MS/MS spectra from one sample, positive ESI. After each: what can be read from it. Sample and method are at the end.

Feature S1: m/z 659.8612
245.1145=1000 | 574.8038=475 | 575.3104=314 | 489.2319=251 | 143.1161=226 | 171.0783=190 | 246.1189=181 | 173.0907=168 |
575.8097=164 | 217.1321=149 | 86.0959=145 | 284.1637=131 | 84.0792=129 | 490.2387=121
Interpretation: Small ions: 86.0959 C5H12N+. Eluted at 152 s.

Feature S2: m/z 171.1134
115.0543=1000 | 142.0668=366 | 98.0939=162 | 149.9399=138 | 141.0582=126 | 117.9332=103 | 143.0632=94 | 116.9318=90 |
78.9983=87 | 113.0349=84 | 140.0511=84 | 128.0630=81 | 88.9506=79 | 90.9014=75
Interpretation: The ion is C8H15N2O2+. A better scan would help confirm this. Some main peaks are unassigned, so the spectrum may be mixed. Eluted at 122 s.

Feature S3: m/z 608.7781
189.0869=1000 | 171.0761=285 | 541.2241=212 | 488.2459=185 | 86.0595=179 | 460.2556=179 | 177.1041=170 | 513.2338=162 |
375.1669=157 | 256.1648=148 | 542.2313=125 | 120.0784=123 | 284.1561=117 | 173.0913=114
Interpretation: Small ions: 173.0913 C7H13N2O3+, 171.0761 C7H11N2O3+, 86.0595 C4H8NO+. Eluted at 150 s.

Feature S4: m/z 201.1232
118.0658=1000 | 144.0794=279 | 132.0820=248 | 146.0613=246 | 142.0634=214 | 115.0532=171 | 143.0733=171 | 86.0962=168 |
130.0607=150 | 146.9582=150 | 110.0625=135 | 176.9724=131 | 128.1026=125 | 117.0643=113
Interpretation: Ion formula probably C9H17N2O3+. A better scan would help confirm this. Eluted at 124 s.

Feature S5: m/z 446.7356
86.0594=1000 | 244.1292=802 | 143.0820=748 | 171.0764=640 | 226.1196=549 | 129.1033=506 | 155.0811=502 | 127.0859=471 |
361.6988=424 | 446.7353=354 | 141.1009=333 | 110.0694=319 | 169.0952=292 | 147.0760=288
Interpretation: Small ions: 171.0764 C7H11N2O3+, 155.0811 C7H11N2O2+, 147.0760 C5H11N2O3+, 127.0859 C6H11N2O+, 86.0594 C4H8NO+. Eluted at 135 s.

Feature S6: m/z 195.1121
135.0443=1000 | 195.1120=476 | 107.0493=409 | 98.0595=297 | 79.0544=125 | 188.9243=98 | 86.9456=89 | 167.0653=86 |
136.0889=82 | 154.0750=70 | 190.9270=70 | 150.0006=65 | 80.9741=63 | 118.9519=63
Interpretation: Ion C10H15N2O2+, likely [M+H]+ of C10H14N2O2; structure open. A better scan would help confirm this. Eluted at 130 s.
Peak assignments: 195.1120 C10H15N2O2+ precursor; 135.0443 C8H7O2+ (loss of C2H8N2); 107.0493 C7H7O+ (loss of C3H8N2O); 98.0595 C5H8NO+ (loss of C5H7NO); 79.0544 C6H7+

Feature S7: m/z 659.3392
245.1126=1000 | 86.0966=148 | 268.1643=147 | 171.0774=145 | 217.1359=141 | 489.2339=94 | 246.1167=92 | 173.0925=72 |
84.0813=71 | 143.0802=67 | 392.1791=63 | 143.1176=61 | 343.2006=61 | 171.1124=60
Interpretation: Ion C32H47N6O9+, likely [M+H]+ of C32H46N6O9; structure open. A better scan would help confirm this. Eluted at 153 s.
Peak assignments: 489.2339 C24H33N4O7+; 343.2006 C20H27N2O3+; 268.1643 C13H22N3O3+; 245.1126 C10H17N2O5+; 173.0925 C7H13N2O3+; 171.1124 C8H15N2O2+; 143.1176 C7H15N2O+; 143.0802 C6H11N2O2+; 86.0966 C5H12N+; 84.0813 C5H10N+
Possible structures for C32H46N6O9 [M+H]+ (probability): CC(N)C(=O)N1CCCC1C(=O)NC(Cc1ccccc1)C(=O)N1CCCC1C(=O)NC(CCC(=O)O)C(=O)NC(C(=O)O)C(C)C (in silico): 0.17; something else: 0.83

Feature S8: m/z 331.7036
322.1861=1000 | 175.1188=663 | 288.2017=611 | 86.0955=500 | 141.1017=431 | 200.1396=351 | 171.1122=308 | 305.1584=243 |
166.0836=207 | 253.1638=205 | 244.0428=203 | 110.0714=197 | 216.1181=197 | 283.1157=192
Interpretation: No annotation. Eluted at 156 s.

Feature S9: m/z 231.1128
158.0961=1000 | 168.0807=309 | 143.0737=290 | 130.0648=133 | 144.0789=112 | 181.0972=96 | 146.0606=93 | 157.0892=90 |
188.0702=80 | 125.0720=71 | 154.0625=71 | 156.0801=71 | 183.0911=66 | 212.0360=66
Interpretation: Likely Tetrahydroharman-3-carboxylic acid, CC1NC(C(=O)O)Cc2c1[nH]c1ccccc21 (C13H14N2O2, [M+H]+). Eluted at 146 s.
Peak assignments: 188.0702 C11H10NO2+ (loss of C2H5N); 183.0911 C12H11N2+ (loss of CH4O2); 181.0972 C9H13N2O2+ (loss of C4H2); 168.0807 C12H10N+ (loss of CH5NO2); 158.0961 C11H12N+ (loss of C2H3NO2); 156.0801 C11H10N+ (loss of C2H5NO2); 146.0606 C9H8NO+ (loss of C4H7NO); 130.0648 C9H8N+ indolylmethyl (quinolinium)
Possible structures for C13H14N2O2 [M+H]+ (probability): Tetrahydroharman-3-carboxylic acid, CC1NC(C(=O)O)Cc2c1[nH]c1ccccc21: 0.71; CC1c2c([nH]c3ccccc23)CNC1C(=O)O: 0.04; something else: 0.25

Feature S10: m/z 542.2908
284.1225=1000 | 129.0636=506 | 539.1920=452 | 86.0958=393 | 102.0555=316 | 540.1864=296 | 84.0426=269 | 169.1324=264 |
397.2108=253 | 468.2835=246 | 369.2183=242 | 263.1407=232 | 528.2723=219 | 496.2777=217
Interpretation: Small ions: 86.0958 C5H12N+. Eluted at 155 s.

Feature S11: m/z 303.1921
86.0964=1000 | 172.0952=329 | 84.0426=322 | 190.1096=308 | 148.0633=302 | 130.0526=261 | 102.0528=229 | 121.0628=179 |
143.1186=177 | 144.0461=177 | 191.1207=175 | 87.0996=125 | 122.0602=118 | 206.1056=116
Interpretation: Ion formula probably C14H27N2O5+. A better scan would help confirm this. Eluted at 155 s.

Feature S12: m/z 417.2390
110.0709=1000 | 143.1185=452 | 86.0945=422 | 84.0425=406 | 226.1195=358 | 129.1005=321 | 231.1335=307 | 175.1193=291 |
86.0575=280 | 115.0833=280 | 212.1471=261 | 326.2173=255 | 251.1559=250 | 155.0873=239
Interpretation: Small ions: 110.0709 C5H8N3+. Eluted at 133 s.

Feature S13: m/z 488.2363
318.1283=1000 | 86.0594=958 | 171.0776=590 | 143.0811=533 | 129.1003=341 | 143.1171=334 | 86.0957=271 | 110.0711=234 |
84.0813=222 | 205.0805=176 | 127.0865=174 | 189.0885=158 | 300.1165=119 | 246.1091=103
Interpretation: Ion C20H34N5O9+, likely [M+H]+ of C20H33N5O9; structure open. Eluted at 134 s.
Peak assignments: 318.1283 C12H20N3O7+; 205.0805 C7H13N2O5+; 189.0885 C10H11N3O+•; 143.1171 C7H15N2O+; 143.0811 C6H11N2O2+; 127.0865 C6H11N2O+; 110.0711 C5H8N3+; 86.0957 C5H12N+; 86.0594 C4H8NO+; 84.0813 C5H10N+
Possible structures for C20H33N5O9 [M+H]+ (probability): CC(C)CC(NC(=O)CN)C(=O)N1CC(O)CC1C(=O)NCC(=O)NC(CCC(=O)O)C(=O)O: 0.25; CCC(C)C(NC(=O)CN)C(=O)N1CC(O)CC1C(=O)NCC(=O)NC(CCC(=O)O)C(=O)O (in silico): 0.03; something else: 0.72

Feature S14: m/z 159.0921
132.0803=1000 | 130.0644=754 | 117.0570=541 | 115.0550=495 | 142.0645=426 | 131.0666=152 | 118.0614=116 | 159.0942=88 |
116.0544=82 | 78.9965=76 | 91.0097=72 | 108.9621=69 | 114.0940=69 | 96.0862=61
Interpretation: Ion C10H11N2+, likely [M+H]+ of C10H10N2; structure open. A better scan would help confirm this. Eluted at 122 s.
Peak assignments: 142.0645 C10H8N+ (loss of NH3); 132.0803 C9H10N+ (loss of HCN); 130.0644 C9H8N+ (loss of CH3N); 117.0570 C8H7N+•
Possible structures for C10H10N2 [M+H]+ (probability): 1,2,3,4-tetrahydropyrrolo[2,3-b]indole, c1ccc2c3c([nH]c2c1)NCC3: 0.26; 4-(1H-pyridin-4-ylidene)-1H-pyridine, C1=CC(=C2C=CNC=C2)C=CN1: 0.06; 3-(aziridin-2-yl)-1H-indole, c1ccc2c(C3CN3)c[nH]c2c1: 0.04; 1,2,3,4-tetrahydropyrrolo[3,4-b]indole, c1ccc2c3c([nH]c2c1)CNC3: 0.04; 2-(1H-indol-3-yl)ethanimine, N=CCc1c[nH]c2ccccc12: 0.03; something else: 0.57

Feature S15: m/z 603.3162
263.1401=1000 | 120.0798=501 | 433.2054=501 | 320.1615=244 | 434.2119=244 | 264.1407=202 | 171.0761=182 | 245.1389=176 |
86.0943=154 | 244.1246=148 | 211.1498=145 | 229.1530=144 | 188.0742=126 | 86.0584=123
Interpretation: Ion C29H43N6O8+, likely [M+H]+ of C29H42N6O8; structure open. A better scan would help confirm this. Eluted at 159 s.
Peak assignments: 434.2119 C16H30N6O8+•; 433.2054 C21H29N4O6+; 263.1401 C17H17N3+•; 245.1389 C13H17N4O+; 244.1246 C5H18N5O6+; 171.0761 C7H11N2O3+; 120.0798 C8H10N+

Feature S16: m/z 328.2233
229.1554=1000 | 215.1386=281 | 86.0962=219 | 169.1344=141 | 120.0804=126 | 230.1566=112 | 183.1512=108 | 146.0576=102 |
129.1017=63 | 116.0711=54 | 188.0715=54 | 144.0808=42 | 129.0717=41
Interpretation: The ion is C16H30N3O4+. A better scan would help confirm this. Eluted at 146 s.

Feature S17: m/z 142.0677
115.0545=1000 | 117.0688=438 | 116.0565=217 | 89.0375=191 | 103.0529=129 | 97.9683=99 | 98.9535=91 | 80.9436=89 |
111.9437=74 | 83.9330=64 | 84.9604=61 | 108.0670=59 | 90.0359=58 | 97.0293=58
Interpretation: Unassigned. Eluted at 126 s.

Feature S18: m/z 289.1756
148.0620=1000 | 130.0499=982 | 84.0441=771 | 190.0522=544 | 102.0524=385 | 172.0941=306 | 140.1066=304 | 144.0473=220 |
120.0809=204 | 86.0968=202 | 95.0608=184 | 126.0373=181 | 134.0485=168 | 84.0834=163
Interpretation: [M+H]+ of C13H24N2O5; a weak lead is 2-(8-aminooctanoylamino)pentanedioic acid, NCCCCCCCC(=O)NC(CCC(=O)O)C(=O)O or something close to it. Likely class: Carboxylic acids and derivatives. Eluted at 148 s.
Peak assignments: 148.0620 C8H8N2O+•; 140.1066 C8H14NO+; 130.0499 C5H8NO3+; 120.0809 C8H10N+; 95.0608 C5H7N2+; 86.0968 C5H12N+; 84.0441 C4H6NO+
Possible structures for C13H24N2O5 [M+H]+ (probability): 2-(8-aminooctanoylamino)pentanedioic acid, NCCCCCCCC(=O)NC(CCC(=O)O)C(=O)O: 0.23; 2-(heptan-2-ylcarbamoylamino)pentanedioic acid, CCCCCC(C)NC(=O)NC(CCC(=O)O)C(=O)O: 0.03; something else: 0.74

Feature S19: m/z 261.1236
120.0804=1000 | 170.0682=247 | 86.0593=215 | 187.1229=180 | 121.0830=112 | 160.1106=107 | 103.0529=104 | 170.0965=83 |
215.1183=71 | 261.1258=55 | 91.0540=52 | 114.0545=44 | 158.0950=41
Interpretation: [M+H]+ of C14H16N2O3; best candidate, uncertain: cyclo(Phe-4-Hyp), O=C1C(Cc2ccccc2)N=C(O)C2CC(O)CN12. Likely class: Carboxylic acids and derivatives. Eluted at 149 s.
Peak assignments: 187.1229 C12H15N2+ (loss of C2H2O3); 170.0965 C12H12N+ (loss of C2H5NO3); 170.0682 C7H10N2O3+•; 160.1106 C11H14N+; 158.0950 C11H12N+; 120.0804 C8H10N+; 114.0545 C5H8NO2+; 91.0540 C7H7+; 86.0593 C4H8NO+
Possible structures for C14H16N2O3 [M+H]+ (probability): cyclo(Phe-4-Hyp), O=C1C(Cc2ccccc2)N=C(O)C2CC(O)CN12: 0.54; cyclo(-L-Phe-D-6-Hyp), O=C1C(Cc2ccccc2)N=C(O)C2(O)CCCN12: 0.12; 3S-hydroxylcyclo(S-Pro-S-Phe), O=C1NC(Cc2ccccc2)C(=O)N2C(O)CCC12: 0.07; O=C1NC(Cc2ccccc2)C(=O)N2CCC(O)C12: 0.04; something else: 0.23

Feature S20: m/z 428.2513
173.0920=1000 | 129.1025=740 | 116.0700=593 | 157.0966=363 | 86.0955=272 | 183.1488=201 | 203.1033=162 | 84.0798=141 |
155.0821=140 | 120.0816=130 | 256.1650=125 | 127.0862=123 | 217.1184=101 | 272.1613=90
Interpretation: Ion C19H34N5O6+, likely [M+H]+ of C19H33N5O6; structure open. Eluted at 142 s.
Peak assignments: 256.1650 C12H22N3O3+; 217.1184 C9H17N2O4+; 183.1488 C10H19N2O+; 173.0920 C7H13N2O3+; 157.0966 C7H13N2O2+; 129.1025 C6H13N2O+; 127.0862 C6H11N2O+; 116.0700 C5H10NO2+; 86.0955 C5H12N+; 84.0798 C5H10N+
Possible structures for C19H33N5O6 [M+H]+ (probability): CC(C)C(NC(=O)CN)C(=O)NC(C(=O)NCC(=O)N1CCCC1C(=O)O)C(C)C (in silico): 0.10; something else: 0.90

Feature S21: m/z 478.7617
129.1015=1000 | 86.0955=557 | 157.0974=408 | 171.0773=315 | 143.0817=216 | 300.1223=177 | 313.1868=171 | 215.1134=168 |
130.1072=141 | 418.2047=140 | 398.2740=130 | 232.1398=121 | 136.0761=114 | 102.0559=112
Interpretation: Small ions: 143.0817 C6H11N2O2+. Eluted at 141 s.

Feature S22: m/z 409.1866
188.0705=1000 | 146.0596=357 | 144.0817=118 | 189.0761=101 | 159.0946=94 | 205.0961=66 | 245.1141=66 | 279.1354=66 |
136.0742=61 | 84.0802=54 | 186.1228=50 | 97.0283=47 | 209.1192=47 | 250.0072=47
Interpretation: The ion is C22H25N4O4+. Eluted at 123 s.
Peak assignments: 205.0961 C11H13N2O2+; 188.0705 C11H10NO2+; 186.1228 C8H16N3O2+; 146.0596 C9H8NO+; 97.0283 C5H5O2+; 84.0802 C5H10N+
Possible structures (probability): Tryptophan, NC(Cc1c[nH]c2ccccc12)C(=O)O as [2M+H]+: 0.30; 3-amino-3-(1H-indol-3-yl)propanoic acid, NC(CC(=O)O)c1c[nH]c2ccccc12 as [2M+H]+: 0.05; NCC(=O)NC(Cc1ccccc1)C(=O)NC(Cc1c[nH]c2ccccc12)C(=O)O as [M+H]+: 0.04; something else: 0.61

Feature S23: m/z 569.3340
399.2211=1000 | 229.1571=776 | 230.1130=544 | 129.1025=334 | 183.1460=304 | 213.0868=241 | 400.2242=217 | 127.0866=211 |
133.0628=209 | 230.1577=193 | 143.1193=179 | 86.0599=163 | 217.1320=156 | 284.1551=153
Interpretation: Small ions: 129.1025 C6H13N2O+, 127.0866 C6H11N2O+, 86.0599 C4H8NO+. Eluted at 153 s.

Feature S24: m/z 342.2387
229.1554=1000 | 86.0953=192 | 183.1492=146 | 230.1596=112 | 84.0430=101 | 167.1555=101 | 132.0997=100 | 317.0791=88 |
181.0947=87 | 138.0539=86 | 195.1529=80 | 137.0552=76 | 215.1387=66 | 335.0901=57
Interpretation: Ion C17H32N3O4+, likely [M+H]+ of C17H31N3O4; structure open. Eluted at 153 s.

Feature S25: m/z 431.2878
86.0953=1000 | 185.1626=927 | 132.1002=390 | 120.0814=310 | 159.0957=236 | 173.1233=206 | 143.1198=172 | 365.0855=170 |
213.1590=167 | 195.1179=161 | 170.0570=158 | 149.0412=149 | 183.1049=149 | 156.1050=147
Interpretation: Ion formula probably C20H39N4O6+. A better scan would help confirm this. Eluted at 158 s.

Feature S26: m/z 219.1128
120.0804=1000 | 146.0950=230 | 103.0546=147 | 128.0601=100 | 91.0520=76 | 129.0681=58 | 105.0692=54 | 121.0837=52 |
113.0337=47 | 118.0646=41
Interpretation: Ion C12H15N2O2+, likely [M+H]+ of C12H14N2O2; structure open. Likely class: Carboxylic acids and derivatives. A better scan would help confirm this. Eluted at 152 s.
Peak assignments: 146.0950 C10H12N+ (loss of C2H3NO2); 120.0804 C8H10N+ (loss of C4H5NO2); 118.0646 C8H8N+; 113.0337 C4H5N2O2+; 105.0692 C8H9+; 103.0546 C8H7+
Possible structures for C12H14N2O2 [M+H]+ (probability): Cyclo(L-Phe-Ala), CC1NC(=O)C(Cc2ccccc2)NC1=O: 0.23; something else: 0.77

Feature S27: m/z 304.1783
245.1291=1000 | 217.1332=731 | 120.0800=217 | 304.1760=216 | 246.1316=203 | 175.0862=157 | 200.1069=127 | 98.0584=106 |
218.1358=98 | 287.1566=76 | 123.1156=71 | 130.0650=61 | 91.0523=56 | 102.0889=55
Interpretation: The ion is C15H22N5O2+. Eluted at 122 s.
Peak assignments: 304.1760 C15H22N5O2+ precursor; 217.1332 C13H17N2O+ (loss of C2H5N3O); 200.1069 C13H14NO+; 175.0862 C10H11N2O+; 130.0650 C9H8N+; 123.1156 C9H15+; 120.0800 C8H10N+

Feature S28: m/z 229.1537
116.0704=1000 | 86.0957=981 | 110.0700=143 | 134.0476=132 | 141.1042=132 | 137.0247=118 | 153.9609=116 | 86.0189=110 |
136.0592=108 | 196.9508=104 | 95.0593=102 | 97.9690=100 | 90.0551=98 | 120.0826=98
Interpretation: Ion C11H21N2O3+, likely [M+H]+ of C11H20N2O3; structure open. Likely class: Carboxylic acids and derivatives. A better scan would help confirm this. Eluted at 133 s.
Peak assignments: 116.0704 C5H10NO2+; 95.0593 C5H7N2+; 90.0551 C3H8NO2+; 86.0957 C5H12N+

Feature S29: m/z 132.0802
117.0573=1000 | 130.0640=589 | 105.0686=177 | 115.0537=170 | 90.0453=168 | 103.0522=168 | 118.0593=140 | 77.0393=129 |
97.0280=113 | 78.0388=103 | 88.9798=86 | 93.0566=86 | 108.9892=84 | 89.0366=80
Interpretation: Losses from the precursor: NH3 to 115.0537, HCN to 105.0686. Small ions: 115.0537 C9H7+. Eluted at 123 s.

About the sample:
Source given for the study: multiple bacteria species
MS platform: maXis
Study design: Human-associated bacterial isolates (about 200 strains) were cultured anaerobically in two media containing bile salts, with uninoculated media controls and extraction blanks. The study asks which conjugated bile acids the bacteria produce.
Material: bacterial culture
Method: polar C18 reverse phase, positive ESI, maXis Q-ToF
Time: 72 h anaerobic incubation
Medium: fecal culture medium with bile salts
Strain: Lachnospiraceae sp. 2_1_58FAA
Extract: methanol
Project: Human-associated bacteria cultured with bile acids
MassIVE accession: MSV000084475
